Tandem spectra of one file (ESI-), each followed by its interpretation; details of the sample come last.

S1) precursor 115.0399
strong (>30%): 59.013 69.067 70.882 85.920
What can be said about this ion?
Ion formula C5H7O3-; adduct and structure open. This scan alone may not settle the call. Much of the strong signal is not assigned to this ion. The spectrum may be mixed. Retention time: 14.6 min. CE 35.

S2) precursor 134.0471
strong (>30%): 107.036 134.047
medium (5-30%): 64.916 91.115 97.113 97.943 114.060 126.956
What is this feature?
Tentative composition C5H4N5-. Much of the strong signal is not assigned to this ion. Retention time: 14.6 min. CE 35.

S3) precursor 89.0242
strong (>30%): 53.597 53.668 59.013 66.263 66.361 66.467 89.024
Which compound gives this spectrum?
Ion formula C3H5O3-; adduct and structure open. This scan alone may not settle the call. Much of the strong signal is not assigned to this ion. Retention time: 14.6 min. CE 35.

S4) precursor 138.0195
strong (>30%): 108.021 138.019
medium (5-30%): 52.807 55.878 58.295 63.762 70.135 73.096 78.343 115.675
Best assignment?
Tentative composition C6H4NO3-. Retention time: 14.6 min. CE 35.

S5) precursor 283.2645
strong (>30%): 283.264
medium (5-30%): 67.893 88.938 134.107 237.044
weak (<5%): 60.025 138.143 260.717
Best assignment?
Tentative composition C18H35O2-. Retention time: 14.6 min. CE 35.

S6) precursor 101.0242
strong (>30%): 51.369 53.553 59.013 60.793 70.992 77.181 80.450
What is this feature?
Ion formula C4H5O3-; adduct and structure open. This scan alone may not settle the call. Much of the strong signal is not assigned to this ion. Retention time: 14.6 min. CE 35.

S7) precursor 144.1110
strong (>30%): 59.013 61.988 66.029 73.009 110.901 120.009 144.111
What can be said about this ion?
Tentative composition C8H15O2-. The selected precursor is its M+1 isotope peak. Retention time: 14.6 min. CE 35.

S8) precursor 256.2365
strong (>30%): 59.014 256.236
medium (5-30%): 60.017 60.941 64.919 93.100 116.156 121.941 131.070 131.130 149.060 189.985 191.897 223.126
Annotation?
Ion formula C16H31O2-; adduct and structure open. The selected precursor is its M+1 isotope peak. Retention time: 14.6 min. CE 35.

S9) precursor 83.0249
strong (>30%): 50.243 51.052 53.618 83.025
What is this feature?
Tentative composition C3H3N2O-. This scan alone may not settle the call. Much of the strong signal is not assigned to this ion. Retention time: 14.6 min. CE 35.

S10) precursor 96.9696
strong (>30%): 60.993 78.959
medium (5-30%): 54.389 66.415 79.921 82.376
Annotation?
Ion CH2ClO3-, likely [M-H]- of CH3ClO3; structure open. This scan alone may not settle the call. (p = 0.80). Retention time: 14.7 min. CE 35.
Peaks: 78.959 CClO2- loss of H2O; 60.993 CHO3- loss of HCl
Possible structures (probability): 0.28 chloromethanetriol, OC(O)(O)Cl as [M-H]-; 0.06 Carbonic acid, O=C(O)O as [M+Cl]-; 0.66 other

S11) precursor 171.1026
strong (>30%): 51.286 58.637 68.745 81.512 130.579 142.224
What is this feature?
Tentative composition C9H15O3-. This scan alone may not settle the call. Much of the strong signal is not assigned to this ion. Retention time: 14.6 min. CE 35.

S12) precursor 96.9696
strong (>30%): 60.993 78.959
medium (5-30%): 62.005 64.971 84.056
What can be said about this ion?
Ion CH2ClO3-, likely [M-H]- of CH3ClO3; structure open. This scan alone may not settle the call. (p = 0.82). Retention time: 14.6 min. CE 35.
Peaks: 78.959 CClO2- loss of H2O; 60.993 CHO3- loss of HCl
Possible structures (probability): 0.24 chloromethanetriol, OC(O)(O)Cl as [M-H]-; 0.06 Carbonic acid, O=C(O)O as [M+Cl]-; 0.70 other

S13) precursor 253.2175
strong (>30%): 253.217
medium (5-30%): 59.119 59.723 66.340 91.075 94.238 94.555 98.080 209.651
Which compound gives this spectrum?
Tentative composition C16H29O2-. This scan alone may not settle the call. Retention time: 14.7 min. CE 35.

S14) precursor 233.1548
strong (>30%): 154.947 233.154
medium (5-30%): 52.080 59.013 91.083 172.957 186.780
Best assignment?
Ion formula C15H21O2-; adduct and structure open. This scan alone may not settle the call. Much of the strong signal is not assigned to this ion. Retention time: 14.6 min. CE 35.

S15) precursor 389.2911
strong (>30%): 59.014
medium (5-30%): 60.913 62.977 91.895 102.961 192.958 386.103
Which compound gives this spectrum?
Tentative composition C21H41O6-. (p = 0.65). Retention time: 14.6 min. CE 35.
Peaks: 59.014 C2H3O2-

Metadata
Species: Vibrio cholerae
Instrument: Thermo Fusion Orbitrap
Strain: N16961 background
Method: hilic neg
Material: bacterial cells
Title: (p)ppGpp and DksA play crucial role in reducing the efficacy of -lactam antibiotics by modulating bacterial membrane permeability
